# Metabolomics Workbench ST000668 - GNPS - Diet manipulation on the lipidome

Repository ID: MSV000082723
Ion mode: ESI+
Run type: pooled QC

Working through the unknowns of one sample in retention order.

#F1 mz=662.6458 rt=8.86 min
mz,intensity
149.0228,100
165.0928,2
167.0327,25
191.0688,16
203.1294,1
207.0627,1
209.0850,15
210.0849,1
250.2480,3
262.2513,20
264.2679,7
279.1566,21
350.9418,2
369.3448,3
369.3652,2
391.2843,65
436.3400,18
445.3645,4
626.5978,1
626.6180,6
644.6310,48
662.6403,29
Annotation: Best ion formula, uncertain: C43H84NO3+. A better scan would help confirm this.

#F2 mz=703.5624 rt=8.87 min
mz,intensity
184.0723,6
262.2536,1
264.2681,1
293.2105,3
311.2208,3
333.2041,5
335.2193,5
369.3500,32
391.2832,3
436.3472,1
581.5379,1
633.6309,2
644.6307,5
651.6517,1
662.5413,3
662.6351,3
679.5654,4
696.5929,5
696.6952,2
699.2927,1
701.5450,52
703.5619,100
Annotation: Best ion formula, uncertain: C45H76NaO4+. Another ion of the same compound would help confirm this.

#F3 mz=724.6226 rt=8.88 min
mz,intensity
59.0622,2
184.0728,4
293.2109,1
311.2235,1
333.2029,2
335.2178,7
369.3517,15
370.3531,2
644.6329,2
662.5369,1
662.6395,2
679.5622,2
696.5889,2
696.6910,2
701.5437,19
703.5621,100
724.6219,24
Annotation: Best ion formula, uncertain: C47H82NO4+. A better scan would help confirm this. Much of the strong signal is not assigned to this ion.

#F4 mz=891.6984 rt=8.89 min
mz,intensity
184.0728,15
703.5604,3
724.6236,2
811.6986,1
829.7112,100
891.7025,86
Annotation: Best ion formula, uncertain: C55H96NaO7+. Another ion of the same compound would help confirm this.

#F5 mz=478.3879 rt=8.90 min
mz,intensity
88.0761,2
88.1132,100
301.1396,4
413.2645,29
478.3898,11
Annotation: Best ion formula, uncertain: C29H52NO4+. A better scan would help confirm this.

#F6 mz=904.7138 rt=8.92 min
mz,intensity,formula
184.0724,13,C5H15NO4P+
293.2128,1,
369.3510,1,
413.2632,1,
577.5161,3,C37H69O4+
579.5323,25,C37H71O4+
605.4753,3,
613.4831,1,
631.4925,4,
659.5917,1,
672.6239,39,
694.5358,4,
694.5929,1,
694.6741,2,
817.6974,1,
869.7196,1,
887.7239,1,
904.7142,100,precursor
Annotation: Tentatively the lipid PC O-46:6 (C54H98NO7P, [M+H]+). A better scan would help confirm this. Estimated probability 0.68.

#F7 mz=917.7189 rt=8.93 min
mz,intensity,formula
184.0725,6,
577.5160,3,
579.5320,6,
605.4774,2,
631.4890,4,
672.6245,11,
869.7139,1,
887.7350,1,
904.6044,2,
904.7140,90,C56H97NaO7+•
917.7182,100,precursor
Annotation: Best ion formula, uncertain: C57H98NaO7+.

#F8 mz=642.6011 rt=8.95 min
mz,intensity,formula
57.0784,2,
130.1577,32,
266.2829,1,
284.2961,10,C18H38NO+
341.3050,50,C21H41O3+
354.3730,9,C23H48NO+
369.3292,1,
607.5626,100,C39H75O4+ (loss of H2O + NH3)
620.6284,47,
638.6086,5,
638.6451,74,
642.5935,21,
Annotation: Composition C39H80NO5+; not identified further. Class: Glycerolipids. A better scan would help confirm this. Estimated probability 0.95.

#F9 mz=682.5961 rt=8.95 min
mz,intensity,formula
252.2670,10,C17H34N+
264.2680,100,C18H34N+
282.2782,15,C18H36NO+
368.3873,3,
383.3127,3,
385.3436,2,
409.3302,3,
577.5124,2,
602.6217,3,
614.6194,10,
632.6323,73,
650.6401,7,
682.5946,9,precursor
Annotation: Best ion formula, uncertain: C41H80NO6+. A better scan would help confirm this. Estimated probability 0.85.

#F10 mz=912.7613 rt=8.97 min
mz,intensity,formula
184.0724,8,
259.2054,2,
573.4837,1,
575.4985,4,
595.4681,6,C39H63O4+
597.4849,8,C39H65O4+
599.4987,4,C39H67O4+
601.5154,6,C39H69O4+
615.4922,1,
632.6296,1,
708.6935,2,
737.7490,5,C52H97O+
758.5649,12,
760.5790,17,
793.6236,2,
810.5964,22,
852.6837,77,C54H92O7+•
854.6951,2,
859.7136,2,
877.7255,100,C57H97O6+ (loss of H2O + NH3)
894.7587,2,
895.7279,2,
Annotation: Best ion formula, uncertain: C57H102NO7+.

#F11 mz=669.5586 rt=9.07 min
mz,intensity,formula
119.0834,2,
121.1003,2,
135.1157,4,
147.1161,7,C11H15+
149.1316,3,
161.1319,7,C12H17+
175.1470,3,
189.1620,3,
193.1964,2,
203.1789,2,
229.1904,2,
243.2077,3,
247.2440,2,
257.2242,3,
259.2475,2,
287.2722,2,
301.2148,9,C20H29O2+
367.3343,3,
369.3512,100,C27H45+
370.3228,2,
634.5820,14,
669.5568,69,precursor
Annotation: [M+H]+ of C47H72O2; a weak lead is CC(C=CC1=C(C)CCCC1(C)C)=CC=CC(C)=CC(=O)OC1CCC2(C)C(=CCC3C2CCC2(C)C(C(C)CCCC(C)C)CCC32)C1 or something close to it. Estimated probability 0.50.
Ranked candidates for C47H72O2 [M+H]+: CC(C=CC1=C(C)CCCC1(C)C)=CC=CC(C)=CC(=O)OC1CCC2(C)C(=CCC3C2CCC2(C)C(C(C)CCCC(C)C)CCC32)C1, p=26%; CC(C=CC1=C(C)CCCC1(C)C)=CC=CC(C)=CC(=O)OC1CCC2(C)C(=CCC3C4CC(C(C)CCCC(C)C)CC4(C)CCC32)C1, p=11%; something else, p=63%

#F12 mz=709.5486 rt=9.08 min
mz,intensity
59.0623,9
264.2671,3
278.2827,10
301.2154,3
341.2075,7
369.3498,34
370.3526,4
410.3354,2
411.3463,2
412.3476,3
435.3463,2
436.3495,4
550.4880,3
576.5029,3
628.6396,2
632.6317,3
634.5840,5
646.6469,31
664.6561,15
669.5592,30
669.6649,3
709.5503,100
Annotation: Best ion formula, uncertain: C47H74NaO3+. Another ion of the same compound would help confirm this.

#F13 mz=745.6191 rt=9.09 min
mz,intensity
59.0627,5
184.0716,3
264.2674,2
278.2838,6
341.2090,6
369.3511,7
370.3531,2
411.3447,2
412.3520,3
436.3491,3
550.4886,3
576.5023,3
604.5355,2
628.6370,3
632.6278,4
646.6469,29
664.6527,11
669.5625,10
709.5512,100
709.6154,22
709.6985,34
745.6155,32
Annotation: Best ion formula, uncertain: C42H86N2O6P+. A better scan would help confirm this. Much of the strong signal is not assigned to this ion.

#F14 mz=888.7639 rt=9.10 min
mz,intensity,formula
261.2205,2,
571.4704,2,
573.4852,6,C37H65O4+
575.5019,9,C37H67O4+
597.4863,13,
599.5002,2,
709.5518,1,
745.6169,1,
786.5972,1,
835.7136,3,
853.7247,100,C55H97O6+ (loss of H2O + NH3)
873.2621,2,
888.7615,42,precursor
Annotation: C55H102NO7+; most likely C55H98O7 as [M+NH4]+. No structure assigned. Class: Glycerolipids. Estimated probability 0.99.

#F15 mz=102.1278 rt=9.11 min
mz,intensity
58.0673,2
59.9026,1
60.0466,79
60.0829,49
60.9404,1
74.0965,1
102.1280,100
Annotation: Best ion formula, uncertain: C6H16N+.
